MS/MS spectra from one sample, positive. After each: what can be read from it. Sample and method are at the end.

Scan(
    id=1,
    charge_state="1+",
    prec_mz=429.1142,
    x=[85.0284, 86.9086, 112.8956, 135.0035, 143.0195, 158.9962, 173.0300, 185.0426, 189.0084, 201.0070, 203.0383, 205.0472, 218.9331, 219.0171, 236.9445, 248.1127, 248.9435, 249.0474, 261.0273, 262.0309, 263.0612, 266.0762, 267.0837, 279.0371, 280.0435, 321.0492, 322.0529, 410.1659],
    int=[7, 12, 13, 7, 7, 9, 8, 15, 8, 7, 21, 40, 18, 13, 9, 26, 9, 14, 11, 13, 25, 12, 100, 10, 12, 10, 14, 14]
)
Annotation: Small ions: 85.0284 C4H5O2+. Retention 0.3 min.

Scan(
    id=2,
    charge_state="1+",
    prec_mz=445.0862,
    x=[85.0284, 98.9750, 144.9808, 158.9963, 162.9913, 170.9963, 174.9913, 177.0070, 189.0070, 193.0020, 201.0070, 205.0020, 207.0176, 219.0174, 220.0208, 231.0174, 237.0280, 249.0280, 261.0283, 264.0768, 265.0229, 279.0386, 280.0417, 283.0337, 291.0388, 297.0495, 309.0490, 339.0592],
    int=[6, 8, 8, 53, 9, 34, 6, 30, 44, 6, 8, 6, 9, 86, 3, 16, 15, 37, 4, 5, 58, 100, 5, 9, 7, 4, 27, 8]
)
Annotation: Losses from the precursor: C6H12O6 to 265.0229. Small ions: 85.0284 C4H5O2+. Candidate ion formulas, none certain: C16H23NaO11P+ (score 0.16, explains 97%). Retention 0.3 min.

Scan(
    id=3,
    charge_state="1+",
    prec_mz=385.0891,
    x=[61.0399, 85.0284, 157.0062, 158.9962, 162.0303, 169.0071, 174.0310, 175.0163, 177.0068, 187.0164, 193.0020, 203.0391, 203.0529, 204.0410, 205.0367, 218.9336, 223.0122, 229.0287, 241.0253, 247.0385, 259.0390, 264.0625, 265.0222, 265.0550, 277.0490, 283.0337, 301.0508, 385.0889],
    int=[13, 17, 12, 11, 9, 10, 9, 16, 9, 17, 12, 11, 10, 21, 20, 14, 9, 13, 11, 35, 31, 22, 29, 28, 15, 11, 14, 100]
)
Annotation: Small ions: 85.0284 C4H5O2+. Retention 0.3 min.

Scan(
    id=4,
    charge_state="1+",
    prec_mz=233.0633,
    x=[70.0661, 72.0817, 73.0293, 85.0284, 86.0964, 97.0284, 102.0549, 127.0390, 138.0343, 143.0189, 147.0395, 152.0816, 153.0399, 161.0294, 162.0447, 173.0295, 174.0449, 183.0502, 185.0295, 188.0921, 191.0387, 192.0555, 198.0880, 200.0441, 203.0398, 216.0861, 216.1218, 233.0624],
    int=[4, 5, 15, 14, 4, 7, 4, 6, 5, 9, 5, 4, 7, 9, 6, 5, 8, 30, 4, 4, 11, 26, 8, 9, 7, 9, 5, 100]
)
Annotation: Small ions: 152.0816 C7H10N3O+, 102.0549 C4H8NO2+, 97.0284 C5H5O2+. Retention 0.3 min.

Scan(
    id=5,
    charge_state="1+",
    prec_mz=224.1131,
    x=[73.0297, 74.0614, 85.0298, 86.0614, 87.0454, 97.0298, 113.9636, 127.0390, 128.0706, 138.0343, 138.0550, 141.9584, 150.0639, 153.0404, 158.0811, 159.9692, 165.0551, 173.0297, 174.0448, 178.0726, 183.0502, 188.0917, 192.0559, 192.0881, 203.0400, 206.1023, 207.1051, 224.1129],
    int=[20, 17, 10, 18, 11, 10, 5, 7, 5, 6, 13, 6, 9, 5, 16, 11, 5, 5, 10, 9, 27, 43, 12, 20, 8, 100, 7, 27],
    ann=["", "", "", "", "", "", "", "C6H7O3+ loss of C2H11NO3", "C6H10NO2+ loss of C2H8O4", "", "C7H8NO2+ loss of CH10O4", "", "", "", "C7H12NO3+ loss of CH6O3", "", "", "", "", "", "", "C8H14NO4+ loss of 2 H2O", "", "", "", "C8H16NO5+ loss of H2O", "", "C8H18NO6+ (precursor)"]
)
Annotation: Ion C8H18NO6+, likely [M+H]+ of C8H17NO6; structure open. A better scan would help confirm this. Estimated probability 0.92. Retention 0.3 min.

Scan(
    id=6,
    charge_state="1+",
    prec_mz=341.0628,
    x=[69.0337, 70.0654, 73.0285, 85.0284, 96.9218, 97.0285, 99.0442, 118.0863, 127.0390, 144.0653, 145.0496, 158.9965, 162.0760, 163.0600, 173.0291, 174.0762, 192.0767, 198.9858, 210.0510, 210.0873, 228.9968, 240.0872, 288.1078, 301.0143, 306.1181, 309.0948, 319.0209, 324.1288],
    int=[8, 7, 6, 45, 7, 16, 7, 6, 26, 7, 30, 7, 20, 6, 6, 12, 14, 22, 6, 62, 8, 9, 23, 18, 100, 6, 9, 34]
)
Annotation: Small ions: 174.0762 C7H12NO4+, 163.0600 C6H11O5+, 162.0760 C6H12NO4+, 145.0496 C6H9O4+, 144.0653 C6H10NO3+, 127.0390 C6H7O3+, 118.0863 C5H12NO2+, 99.0442 C5H7O2+, 97.0285 C5H5O2+, 85.0284 C4H5O2+, 73.0285 C3H5O2+, 70.0654 C4H8N+, 69.0337 C4H5O+. Retention 0.3 min.

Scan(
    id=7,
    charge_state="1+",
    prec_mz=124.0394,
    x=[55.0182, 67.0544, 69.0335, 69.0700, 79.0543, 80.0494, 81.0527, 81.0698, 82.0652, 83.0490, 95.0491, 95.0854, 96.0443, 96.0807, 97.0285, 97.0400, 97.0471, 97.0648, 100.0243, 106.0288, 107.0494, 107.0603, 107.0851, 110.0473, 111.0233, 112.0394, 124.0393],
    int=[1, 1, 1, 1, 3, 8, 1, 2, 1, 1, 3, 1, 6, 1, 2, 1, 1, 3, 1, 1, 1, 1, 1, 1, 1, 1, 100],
    ann=["C3H3O+ loss of C3H3NO", "", "C4H5O+ loss of C2HNO", "", "", "C5H6N+ loss of CO2", "", "", "", "", "", "", "C5H6NO+ loss of CO", "", "C5H5O2+ loss of HCN", "", "", "", "", "C6H4NO+ loss of H2O", "", "", "", "", "", "", "C6H6NO2+ (precursor)"]
)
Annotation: [M+H]+ of C6H5NO2, probably nicotinic acid, O=C(O)c1cccnc1. Class: Pyridines and derivatives. Estimated probability 0.70. Retention 0.3 min.
Structure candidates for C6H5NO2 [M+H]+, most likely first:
0.70 nicotinic acid, O=C(O)c1cccnc1
0.07 Isonicotinic acid, O=C(O)c1ccncc1
0.23 not listed

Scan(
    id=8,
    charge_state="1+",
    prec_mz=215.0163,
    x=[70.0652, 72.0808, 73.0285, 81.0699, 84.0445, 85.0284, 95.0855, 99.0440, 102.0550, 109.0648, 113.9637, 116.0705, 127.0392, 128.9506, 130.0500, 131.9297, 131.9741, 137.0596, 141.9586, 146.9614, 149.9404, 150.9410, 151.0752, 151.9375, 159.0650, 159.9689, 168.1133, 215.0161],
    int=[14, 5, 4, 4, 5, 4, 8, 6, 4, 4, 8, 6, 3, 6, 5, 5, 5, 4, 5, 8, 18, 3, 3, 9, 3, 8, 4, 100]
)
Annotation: Small ions: 85.0284 C4H5O2+, 73.0285 C3H5O2+. Retention 0.4 min.

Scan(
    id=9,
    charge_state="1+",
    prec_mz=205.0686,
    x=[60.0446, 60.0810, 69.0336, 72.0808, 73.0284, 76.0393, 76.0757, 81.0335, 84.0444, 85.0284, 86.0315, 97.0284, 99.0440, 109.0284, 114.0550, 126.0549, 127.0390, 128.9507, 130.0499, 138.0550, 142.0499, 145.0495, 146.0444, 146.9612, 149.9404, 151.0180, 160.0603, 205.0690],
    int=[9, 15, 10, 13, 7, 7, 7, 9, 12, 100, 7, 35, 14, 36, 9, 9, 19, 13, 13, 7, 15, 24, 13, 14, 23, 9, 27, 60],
    ann=["", "", "C4H5O+", "", "C3H5O2+", "", "", "C5H5O+", "", "C4H5O2+", "", "C5H5O2+", "C5H7O2+", "C6H5O2+ loss of H9NaO4", "", "", "C6H7O3+ loss of H7NaO3", "", "", "", "", "C6H9O4+ loss of H5NaO2", "", "", "", "", "", "C6H14NaO6+ (precursor)"]
)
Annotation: [M+Na]+ of C6H14O6; a weak lead is Mannitol, OCC(O)C(O)C(O)C(O)CO or something close to it. This spectrum alone may not be enough to confirm it. Estimated probability 0.56. Retention 0.4 min.
Structure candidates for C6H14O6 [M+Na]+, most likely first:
0.56 Mannitol, OCC(O)C(O)C(O)C(O)CO
0.44 not listed

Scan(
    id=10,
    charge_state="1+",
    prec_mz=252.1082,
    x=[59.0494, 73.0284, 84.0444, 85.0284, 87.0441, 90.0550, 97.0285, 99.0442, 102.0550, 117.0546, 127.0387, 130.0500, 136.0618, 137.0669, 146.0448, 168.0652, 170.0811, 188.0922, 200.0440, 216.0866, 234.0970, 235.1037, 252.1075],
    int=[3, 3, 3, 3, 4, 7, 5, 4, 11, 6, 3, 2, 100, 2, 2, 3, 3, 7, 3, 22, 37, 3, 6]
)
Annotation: Ion formula probably C9H18NO7+. A better scan would help confirm this. Retention 0.4 min.

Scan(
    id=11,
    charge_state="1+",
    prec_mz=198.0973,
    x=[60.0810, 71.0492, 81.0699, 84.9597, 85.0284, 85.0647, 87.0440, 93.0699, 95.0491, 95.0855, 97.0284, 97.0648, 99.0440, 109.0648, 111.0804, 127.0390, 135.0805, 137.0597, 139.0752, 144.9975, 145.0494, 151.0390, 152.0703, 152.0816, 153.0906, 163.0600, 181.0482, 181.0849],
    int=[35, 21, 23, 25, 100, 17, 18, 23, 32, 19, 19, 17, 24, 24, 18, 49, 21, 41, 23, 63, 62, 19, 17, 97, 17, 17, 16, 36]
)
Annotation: Ion formula probably C6H16NO6+. Retention 0.4 min.

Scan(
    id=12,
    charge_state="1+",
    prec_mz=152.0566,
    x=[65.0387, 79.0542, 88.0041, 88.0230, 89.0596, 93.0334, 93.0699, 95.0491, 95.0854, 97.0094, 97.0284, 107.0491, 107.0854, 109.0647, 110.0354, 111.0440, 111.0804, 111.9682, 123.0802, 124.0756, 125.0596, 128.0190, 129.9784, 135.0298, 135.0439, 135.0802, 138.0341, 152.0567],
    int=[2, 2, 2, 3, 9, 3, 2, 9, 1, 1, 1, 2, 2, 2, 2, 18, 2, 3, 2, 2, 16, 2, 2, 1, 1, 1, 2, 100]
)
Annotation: Ion formula probably C5H6N5O+. Retention 0.4 min.

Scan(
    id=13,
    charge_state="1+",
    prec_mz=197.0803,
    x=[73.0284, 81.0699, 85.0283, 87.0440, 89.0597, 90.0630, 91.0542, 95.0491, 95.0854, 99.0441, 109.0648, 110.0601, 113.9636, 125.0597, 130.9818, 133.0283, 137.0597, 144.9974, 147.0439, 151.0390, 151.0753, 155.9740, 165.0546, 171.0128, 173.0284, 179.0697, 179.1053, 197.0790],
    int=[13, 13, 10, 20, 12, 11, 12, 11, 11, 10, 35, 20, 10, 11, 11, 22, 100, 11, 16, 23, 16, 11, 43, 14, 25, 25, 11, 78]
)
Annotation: Losses from the precursor: H2O to 179.0697, CH4O to 165.0546, C2H6O to 151.0390, C2H4O2 to 137.0597. Candidate ion formulas, none certain: C10H13O4+ (score 0.87, explains 74%). The first would be C10H12O4 as [M+H]+. If C10H13O4+: assigned ions: 179.0697 C10H11O3+, 165.0546 C9H9O3+, 151.0753 C9H11O2+, 151.0390 C8H7O3+, 147.0439 C9H7O2+, 137.0597 C8H9O2+, 133.0283 C8H5O2+, 125.0597 C7H9O2+, 109.0648 C7H9O+, 99.0441 C5H7O2+, 95.0854 C7H11+, 95.0491 C6H7O+, 91.0542 C7H7+, 89.0597 C4H9O2+, 87.0440 C4H7O2+, 85.0283 C4H5O2+, 81.0699 C6H9+, 73.0284 C3H5O2+. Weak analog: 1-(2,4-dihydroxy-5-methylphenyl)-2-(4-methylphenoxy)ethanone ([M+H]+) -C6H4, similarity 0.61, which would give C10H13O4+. Retention 0.4 min.

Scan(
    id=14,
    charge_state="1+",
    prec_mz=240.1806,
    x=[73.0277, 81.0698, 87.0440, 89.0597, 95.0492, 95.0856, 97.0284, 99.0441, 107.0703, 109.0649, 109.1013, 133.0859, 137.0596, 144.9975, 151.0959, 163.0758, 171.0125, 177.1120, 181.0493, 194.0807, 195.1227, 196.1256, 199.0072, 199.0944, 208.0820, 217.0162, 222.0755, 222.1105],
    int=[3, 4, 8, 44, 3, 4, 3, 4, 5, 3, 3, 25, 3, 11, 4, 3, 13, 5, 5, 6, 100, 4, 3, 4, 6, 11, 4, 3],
    ann=["", "C6H9+", "C4H7O2+", "C4H9O2+", "", "", "", "C5H7O2+", "C4H11O3+", "", "", "", "", "", "", "", "", "C8H17O4+ loss of C2H9NO", "", "", "C8H19O5+ loss of C2H7N", "", "", "", "", "", "", ""]
)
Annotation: [M+NH4]+ of C10H22O5; best candidate, uncertain: 3,6,9,12-Tetraoxatetradecan-1-ol, CCOCCOCCOCCOCCO. Class: Organooxygen compounds. Estimated probability 0.68. Retention 0.4 min.
Structure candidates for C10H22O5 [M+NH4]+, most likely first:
0.68 3,6,9,12-Tetraoxatetradecan-1-ol, CCOCCOCCOCCOCCO
0.32 not listed

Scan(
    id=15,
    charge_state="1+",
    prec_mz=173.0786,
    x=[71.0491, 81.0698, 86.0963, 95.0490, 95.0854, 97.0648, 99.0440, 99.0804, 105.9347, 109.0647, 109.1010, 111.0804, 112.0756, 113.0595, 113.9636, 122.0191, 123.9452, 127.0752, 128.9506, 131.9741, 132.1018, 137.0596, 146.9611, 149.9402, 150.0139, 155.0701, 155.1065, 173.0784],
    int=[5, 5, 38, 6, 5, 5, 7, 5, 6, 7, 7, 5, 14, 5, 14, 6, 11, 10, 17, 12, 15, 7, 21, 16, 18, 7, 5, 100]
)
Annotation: Small ions: 99.0440 C5H7O2+. Retention 0.4 min.

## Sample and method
Source given for the study: built environment
MS platform: Q Exactive
Preparation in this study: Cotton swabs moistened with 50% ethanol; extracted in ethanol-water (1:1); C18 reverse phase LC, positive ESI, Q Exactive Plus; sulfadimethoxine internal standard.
This injection: surface location: door_handle_labOrOffice; setting: office building; extract: 50% ethanol; material: metal surface swab; method: C18 positive ESI Q Exactive Plus
Data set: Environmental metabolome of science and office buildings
